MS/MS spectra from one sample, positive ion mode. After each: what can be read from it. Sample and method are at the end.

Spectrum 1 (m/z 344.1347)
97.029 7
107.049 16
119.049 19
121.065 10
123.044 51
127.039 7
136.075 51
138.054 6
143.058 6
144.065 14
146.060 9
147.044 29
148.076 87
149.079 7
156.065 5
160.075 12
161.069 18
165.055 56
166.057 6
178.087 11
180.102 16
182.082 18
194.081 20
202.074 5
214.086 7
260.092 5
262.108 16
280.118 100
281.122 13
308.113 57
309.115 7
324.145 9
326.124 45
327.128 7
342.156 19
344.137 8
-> Likely N-Fructosyl tyrosine, O=C(O)C(Cc1ccc(O)cc1)NCC1(O)OC(CO)C(O)C1O or a close isomer (C15H21NO8, [M+H]+). Likely class: Carboxylic acids and derivatives. Retention time: 0.3 min.
Structure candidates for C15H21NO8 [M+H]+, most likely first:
  N-(1-deoxy-fructopyranos-1-yl)-tyrosine betaine, O=C(O)C(Cc1ccc(O)cc1)NCC1(O)OCC(O)C(O)C1O 16%
  N-Fructosyl tyrosine, O=C(O)C(Cc1ccc(O)cc1)NCC1(O)OC(CO)C(O)C1O 16%
  O=C(O)C(Cc1ccc(O)cc1)NCC(=O)C(O)C(O)C(O)CO 4%
  not listed 64%
Peak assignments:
  97.029 C5H5O2+
  107.049 C7H7O+
  119.049 C8H7O+
  121.065 C8H9O+
  123.044 C7H7O2+
  127.039 C6H7O3+
  136.075 C8H10NO+
  144.065 C6H10NO3+
  146.060 C9H8NO+
  147.044 C9H7O2+
  148.076 C9H10NO+
  156.065 C7H10NO3+
  160.075 C10H10NO+
  165.055 C9H9O3+
  178.087 C10H12NO2+
  180.102 C10H14NO2+
  182.082 C9H12NO3+
  194.081 C10H12NO3+
  214.086 C13H12NO2+
  260.092 C14H14NO4+ (CH8O4 lost)
  262.108 C14H16NO4+ (CH6O4 lost)
  280.118 C14H18NO5+ (CH2O2 + H2O lost)
  308.113 C15H18NO6+ (2 H2O lost)
  326.124 C15H20NO7+ (H2O lost)
  344.137 C15H22NO8+ (precursor)

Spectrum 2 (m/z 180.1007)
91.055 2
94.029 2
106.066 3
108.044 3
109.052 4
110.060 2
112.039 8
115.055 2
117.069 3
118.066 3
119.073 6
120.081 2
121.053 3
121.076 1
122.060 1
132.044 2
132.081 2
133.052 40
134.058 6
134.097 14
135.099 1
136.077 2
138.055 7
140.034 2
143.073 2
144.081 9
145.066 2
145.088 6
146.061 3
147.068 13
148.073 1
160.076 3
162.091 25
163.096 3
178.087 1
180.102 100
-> Fragments with one fitting formula: 138.055 C7H8NO2+, 134.097 C9H12N+, 117.069 C9H9+, 112.039 C5H6NO2+, 108.044 C6H6NO+, 106.066 C7H8N+, 91.055 C7H7+. Retention time: 0.4 min.

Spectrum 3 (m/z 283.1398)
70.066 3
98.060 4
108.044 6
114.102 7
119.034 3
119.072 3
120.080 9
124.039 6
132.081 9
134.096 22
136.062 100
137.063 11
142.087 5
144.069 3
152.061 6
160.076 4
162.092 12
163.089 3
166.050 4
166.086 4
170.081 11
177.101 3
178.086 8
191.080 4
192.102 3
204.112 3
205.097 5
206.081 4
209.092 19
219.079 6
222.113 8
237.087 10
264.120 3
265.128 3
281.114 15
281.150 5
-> The ion is C12H19N4O4+. This scan alone may not settle the call. Retention time: 0.5 min.

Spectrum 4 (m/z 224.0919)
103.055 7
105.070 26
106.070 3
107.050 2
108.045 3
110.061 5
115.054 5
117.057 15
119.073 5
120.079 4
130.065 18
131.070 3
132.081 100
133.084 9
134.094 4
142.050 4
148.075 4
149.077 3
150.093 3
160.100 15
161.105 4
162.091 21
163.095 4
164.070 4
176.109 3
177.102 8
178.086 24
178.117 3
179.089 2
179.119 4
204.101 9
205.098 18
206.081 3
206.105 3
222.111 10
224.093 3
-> [M+H]+ of C11H13NO4; best candidate, uncertain: 2-(carboxymethylamino)-3-phenylpropanoic acid, O=C(O)CNC(Cc1ccccc1)C(=O)O. Likely class: Carboxylic acids and derivatives. Retention time: 0.6 min.
Structure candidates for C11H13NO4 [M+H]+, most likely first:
  2-(carboxymethylamino)-3-phenylpropanoic acid, O=C(O)CNC(Cc1ccccc1)C(=O)O 57%
  not listed 43%
Peak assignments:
  103.055 C8H7+
  105.070 C8H9+
  110.061 C6H8NO+
  115.054 C9H7+
  117.057 C8H7N+•
  130.065 C9H8N+ (C2H6O4 lost)
  132.081 C9H10N+ (C2H4O4 lost)
  162.091 C10H12NO+ (CH2O3 lost)
  178.086 C10H12NO2+ (CH2O2 lost)
  224.093 C11H14NO4+ (precursor)

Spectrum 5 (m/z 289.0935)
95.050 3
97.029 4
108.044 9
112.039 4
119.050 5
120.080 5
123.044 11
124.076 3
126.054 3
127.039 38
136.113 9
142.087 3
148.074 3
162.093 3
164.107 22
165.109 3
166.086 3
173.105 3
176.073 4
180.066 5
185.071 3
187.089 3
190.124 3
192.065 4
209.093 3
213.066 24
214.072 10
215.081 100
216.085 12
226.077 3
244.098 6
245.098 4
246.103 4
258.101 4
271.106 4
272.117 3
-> Likely formula C13H12N4O4 ([M+H]+, ion C13H13N4O4+). Retention time: 0.6 min.
Peak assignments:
  108.044 C6H6NO+
  119.050 C8H7O+
  120.080 C8H10N+
  123.044 C7H7O2+
  127.039 C6H7O3+
  180.066 C9H10NO3+
  192.065 C10H10NO3+ (C3H3N3O lost)
  213.066 C12H9N2O2+ (CH4N2O2 lost)
  215.081 C12H11N2O2+ (CH2N2O2 lost)

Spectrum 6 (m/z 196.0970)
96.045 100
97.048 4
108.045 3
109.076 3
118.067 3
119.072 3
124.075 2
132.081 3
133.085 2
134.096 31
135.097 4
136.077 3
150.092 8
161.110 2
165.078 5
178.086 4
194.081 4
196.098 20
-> Likely formula C10H13NO3 ([M+H]+, ion C10H14NO3+). Retention time: 0.6 min.
Peak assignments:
  96.045 C5H6NO+
  134.096 C9H12N+ (CH2O3 lost)
  150.092 C9H12NO+ (CH2O2 lost)
  196.098 C10H14NO3+ (precursor)

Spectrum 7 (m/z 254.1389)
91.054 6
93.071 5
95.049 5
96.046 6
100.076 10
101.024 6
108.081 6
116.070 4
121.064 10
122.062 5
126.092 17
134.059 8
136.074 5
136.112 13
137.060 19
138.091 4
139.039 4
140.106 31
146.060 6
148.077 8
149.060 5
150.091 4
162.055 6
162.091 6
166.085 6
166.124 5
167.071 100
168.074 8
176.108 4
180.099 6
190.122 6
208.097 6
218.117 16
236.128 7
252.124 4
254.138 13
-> Likely formula C13H19NO4 ([M+H]+, ion C13H20NO4+). Retention time: 0.7 min.
Peak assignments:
  91.054 C7H7+
  93.071 C7H9+
  95.049 C6H7O+
  100.076 C5H10NO+
  101.024 C4H5O3+
  108.081 C7H10N+
  116.070 C5H10NO2+
  121.064 C8H9O+
  126.092 C7H12NO+
  134.059 C8H8NO+
  136.112 C9H14N+
  137.060 C8H9O2+
  138.091 C8H12NO+
  139.039 C7H7O3+
  140.106 C8H14NO+
  149.060 C9H9O2+
  150.091 C9H12NO+
  162.091 C10H12NO+ (C3H8O3 lost)
  167.071 C9H11O3+ (C4H9NO lost)
  176.108 C11H14NO+ (C2H6O3 lost)
  190.122 C12H16NO+ (CH2O2 + H2O lost)
  208.097 C11H14NO3+ (C2H6O lost)
  218.117 C13H16NO2+ (2 H2O lost)
  236.128 C13H18NO3+ (H2O lost)
  254.138 C13H20NO4+ (precursor)

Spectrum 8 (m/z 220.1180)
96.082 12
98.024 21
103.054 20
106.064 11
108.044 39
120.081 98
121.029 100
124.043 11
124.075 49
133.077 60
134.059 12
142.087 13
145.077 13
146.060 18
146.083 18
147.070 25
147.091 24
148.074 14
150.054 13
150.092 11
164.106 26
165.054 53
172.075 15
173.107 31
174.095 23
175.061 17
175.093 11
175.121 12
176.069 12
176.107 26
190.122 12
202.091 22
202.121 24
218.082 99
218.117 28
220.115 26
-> Ion formula probably C9H18NO5+. Retention time: 0.7 min.

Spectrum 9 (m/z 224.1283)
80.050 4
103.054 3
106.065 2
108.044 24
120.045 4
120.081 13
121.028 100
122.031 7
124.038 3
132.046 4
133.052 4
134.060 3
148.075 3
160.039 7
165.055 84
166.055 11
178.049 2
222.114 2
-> Likely formula C12H18NO3 ([M]+, ion C12H18NO3+). Retention time: 0.7 min.
Structure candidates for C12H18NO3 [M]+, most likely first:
  4-Hydroxybenzoylcholine, C[N+](C)(C)CCOC(=O)c1ccc(O)cc1 25%
  not listed 75%
Peak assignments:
  80.050 C5H6N+
  108.044 C6H6NO+
  120.045 C7H6NO+
  120.081 C8H10N+
  121.028 C7H5O2+
  165.055 C9H9O3+ (C3H9N lost)

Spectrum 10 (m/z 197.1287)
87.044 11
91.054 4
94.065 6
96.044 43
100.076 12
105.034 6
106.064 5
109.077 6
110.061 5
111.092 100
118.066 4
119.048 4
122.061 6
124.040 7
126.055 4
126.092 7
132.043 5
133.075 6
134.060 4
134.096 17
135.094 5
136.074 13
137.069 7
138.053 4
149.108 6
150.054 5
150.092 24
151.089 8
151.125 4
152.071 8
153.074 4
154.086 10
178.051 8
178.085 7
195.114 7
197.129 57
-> Likely formula C10H16N2O2 ([M+H]+, ion C10H17N2O2+). Retention time: 0.7 min.
Structure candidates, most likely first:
  3,4-Methylenedioxyamphetamine (MDA), CC(N)Cc1ccc2c(c1)OCO2 as [M+NH4]+ 15%
  3-(3,4,5-trimethylpyrazol-1-yl)butanoic acid, Cc1nn(C(C)CC(=O)O)c(C)c1C as [M+H]+ 3%
  not listed 82%
Peak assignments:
  87.044 C4H7O2+
  94.065 C6H8N+
  96.044 C5H6NO+
  100.076 C5H10NO+ (C5H7NO lost)
  105.034 C7H5O+ (C3H12N2O lost)
  109.077 C6H9N2+ (C4H8O2 lost)
  111.092 C6H11N2+ (C4H6O2 lost)
  122.061 C7H8NO+ (C3H9NO lost)
  124.040 C6H6NO2+ (C4H11N lost)
  126.055 C6H8NO2+ (C4H9N lost)
  126.092 C7H12NO+ (C3H5NO lost)
  133.075 C8H9N2+ (C2H8O2 lost)
  134.060 C8H8NO+ (C2H9NO lost)
  134.096 C9H12N+ (CH5NO2 lost)
  149.108 C9H13N2+ (CH4O2 lost)
  150.092 C9H12NO+ (CH5NO lost)
  152.071 C8H10NO2+ (C2H7N lost)
  154.086 C8H12NO2+ (C2H5N lost)
  197.129 C10H17N2O2+ (precursor)

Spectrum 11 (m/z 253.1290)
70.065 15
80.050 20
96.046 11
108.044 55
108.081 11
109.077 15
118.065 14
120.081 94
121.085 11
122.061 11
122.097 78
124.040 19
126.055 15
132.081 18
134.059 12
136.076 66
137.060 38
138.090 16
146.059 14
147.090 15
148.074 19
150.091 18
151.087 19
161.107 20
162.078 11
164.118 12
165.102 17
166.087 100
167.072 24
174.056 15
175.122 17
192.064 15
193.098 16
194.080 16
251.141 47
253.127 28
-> Likely formula C11H16N4O3 ([M+H]+, ion C11H17N4O3+). Retention time: 0.7 min.
Peak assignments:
  70.065 C4H8N+
  80.050 C5H6N+
  108.044 C6H6NO+
  108.081 C7H10N+
  109.077 C6H9N2+
  118.065 C8H8N+
  120.081 C8H10N+
  122.061 C7H8NO+
  122.097 C8H12N+
  124.040 C6H6NO2+
  126.055 C6H8NO2+
  132.081 C9H10N+
  134.059 C8H8NO+
  136.076 C8H10NO+
  137.060 C8H9O2+
  146.059 C7H6N4+•
  148.074 C7H8N4+•
  150.091 C9H12NO+
  151.087 C8H11N2O+
  161.107 C10H13N2+ (CH4N2O3 lost)
  162.078 C9H10N2O+•
  164.118 C9H14N3+ (C2H3NO3 lost)
  165.102 C9H13N2O+ (C2H4N2O2 lost)
  166.087 C9H12NO2+ (C2H5N3O lost)
  174.056 C10H8NO2+ (CH9N3O lost)
  192.064 C8H8N4O2+•
  194.080 C8H10N4O2+•
  253.127 C11H17N4O3+ (precursor)

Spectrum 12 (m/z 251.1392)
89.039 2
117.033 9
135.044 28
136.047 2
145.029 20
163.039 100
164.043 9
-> [M+H]+ of C13H18N2O3, probably Caffeoyl putrescin, NCCCCNC(=O)C=Cc1ccc(O)c(O)c1. Likely class: Cinnamic acids and derivatives. Retention time: 0.8 min.
Structure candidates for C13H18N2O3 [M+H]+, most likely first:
  Caffeoyl putrescin, NCCCCNC(=O)C=Cc1ccc(O)c(O)c1 88%
  not listed 12%
Peak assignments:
  117.033 C8H5O+
  135.044 C8H7O2+ from *C=Cc1ccc(O)c(O)c1
  163.039 C9H7O3+ caffeoyl acylium

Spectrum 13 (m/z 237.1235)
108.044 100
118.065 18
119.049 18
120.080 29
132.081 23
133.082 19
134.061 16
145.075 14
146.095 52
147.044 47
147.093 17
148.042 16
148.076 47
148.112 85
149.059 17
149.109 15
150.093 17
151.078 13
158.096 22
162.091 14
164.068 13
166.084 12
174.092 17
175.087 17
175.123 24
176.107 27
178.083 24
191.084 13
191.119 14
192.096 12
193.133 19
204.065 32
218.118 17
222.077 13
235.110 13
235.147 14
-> The ion is C12H17N2O3+. This scan alone may not settle the call. Retention time: 0.8 min.
Peak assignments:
  108.044 C6H6NO+
  118.065 C8H8N+
  119.049 C8H7O+
  120.080 C8H10N+
  132.081 C9H10N+
  147.044 C9H7O2+ (C3H10N2O lost)
  147.093 C9H11N2+ (C3H6O3 lost)
  148.076 C9H10NO+ (C3H7NO2 lost)
  148.112 C10H14N+ (C2H3NO3 lost)
  149.059 C9H9O2+ (C3H8N2O lost)
  158.096 C11H12N+ (CH5NO3 lost)
  162.091 C10H12NO+ (C2H5NO2 lost)
  174.092 C11H12NO+ (CH5NO2 lost)
  175.087 C10H11N2O+ (C2H6O2 lost)
  175.123 C11H15N2+ (CH2O3 lost)
  176.107 C11H14NO+ (CH3NO2 lost)
  193.133 C11H17N2O+ (CO2 lost)

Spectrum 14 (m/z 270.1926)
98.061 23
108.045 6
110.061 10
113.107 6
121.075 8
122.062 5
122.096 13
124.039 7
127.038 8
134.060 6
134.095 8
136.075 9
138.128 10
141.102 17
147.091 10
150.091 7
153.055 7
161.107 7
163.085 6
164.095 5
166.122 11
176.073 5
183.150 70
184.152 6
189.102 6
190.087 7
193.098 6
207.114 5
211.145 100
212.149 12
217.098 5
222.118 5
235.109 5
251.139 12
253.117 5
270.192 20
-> Likely formula C12H23N5O2 ([M+H]+, ion C12H24N5O2+). Likely class: Carboxylic acids and derivatives. Retention time: 0.9 min.
Structure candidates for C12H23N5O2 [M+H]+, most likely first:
  cyclo(L-Leu-Arg), CC(C)CC1NC(=O)C(CCCNC(=N)N)NC1=O 39%
  CCC(C)C1NC(=O)C(CCCNC(=N)N)NC1=O (in silico) 5%
  not listed 56%
Peak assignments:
  98.061 C5H8NO+
  108.045 C6H6NO+
  110.061 C6H8NO+
  113.107 C6H13N2+
  122.096 C8H12N+
  124.039 C6H6NO2+
  134.060 C8H8NO+
  136.075 C8H10NO+
  138.128 C9H16N+
  141.102 C7H13N2O+
  147.091 C9H11N2+
  150.091 C9H12NO+
  161.107 C10H13N2+
  166.122 C10H16NO+
  183.150 C10H19N2O+ (C2H5N3O lost)
  211.145 C11H19N2O2+ (CH5N3 lost)
  270.192 C12H24N5O2+ (precursor)

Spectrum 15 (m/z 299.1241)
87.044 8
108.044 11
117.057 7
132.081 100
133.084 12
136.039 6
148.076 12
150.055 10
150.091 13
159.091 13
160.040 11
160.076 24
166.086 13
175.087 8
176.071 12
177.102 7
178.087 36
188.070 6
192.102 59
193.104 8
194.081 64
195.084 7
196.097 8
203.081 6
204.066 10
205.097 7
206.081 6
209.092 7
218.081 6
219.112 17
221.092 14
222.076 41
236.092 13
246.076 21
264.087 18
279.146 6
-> Ion formula probably C13H19N2O6+. Retention time: 0.9 min.
Peak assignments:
  87.044 C4H7O2+
  108.044 C6H6NO+
  132.081 C9H10N+
  136.039 C7H6NO2+
  148.076 C9H10NO+
  150.055 C8H8NO2+
  150.091 C9H12NO+
  159.091 C10H11N2+
  160.040 C9H6NO2+
  160.076 C10H10NO+
  166.086 C9H12NO2+
  175.087 C10H11N2O+
  176.071 C10H10NO2+
  177.102 C10H13N2O+
  178.087 C10H12NO2+
  188.070 C11H10NO2+
  192.102 C11H14NO2+
  194.081 C10H12NO3+
  196.097 C10H14NO3+
  203.081 C11H11N2O2+ (C2H8O4 lost)
  204.066 C11H10NO3+ (C2H9NO3 lost)
  205.097 C11H13N2O2+ (C2H6O4 lost)
  206.081 C11H12NO3+ (C2H7NO3 lost)
  209.092 C10H13N2O3+ (C3H6O3 lost)
  218.081 C12H12NO3+ (CH7NO3 lost)
  219.112 C12H15N2O2+ (CH4O4 lost)
  221.092 C11H13N2O3+ (C2H6O3 lost)
  222.076 C11H12NO4+ (C2H7NO2 lost)
  236.092 C12H14NO4+ (CH5NO2 lost)
  246.076 C13H12NO4+ (2 H2O + NH3 lost)
  264.087 C13H14NO5+ (H2O + NH3 lost)

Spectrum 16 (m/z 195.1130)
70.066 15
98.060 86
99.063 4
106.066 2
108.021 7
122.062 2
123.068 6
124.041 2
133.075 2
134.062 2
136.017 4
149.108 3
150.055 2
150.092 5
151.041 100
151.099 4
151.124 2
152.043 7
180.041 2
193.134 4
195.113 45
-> Ion formula probably C10H15N2O2+. Retention time: 0.9 min.
Peak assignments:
  70.066 C4H8N+
  98.060 C5H8NO+ (C5H7NO lost)
  150.092 C9H12NO+ (CH3NO lost)
  195.113 C10H15N2O2+ (precursor)

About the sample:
Source given for the study: food metagenome
Instrument: maXis
Sample metadata: material: paprika_ground; extract: ethanol-water (19:1); food category: food_source_plant; method: C18 reverse phase UHPLC, ESI positive, Bruker maXis impact HD; setting: solid material, frozen
Dataset: GFOP - Food - Beverage - Data set 1
MassIVE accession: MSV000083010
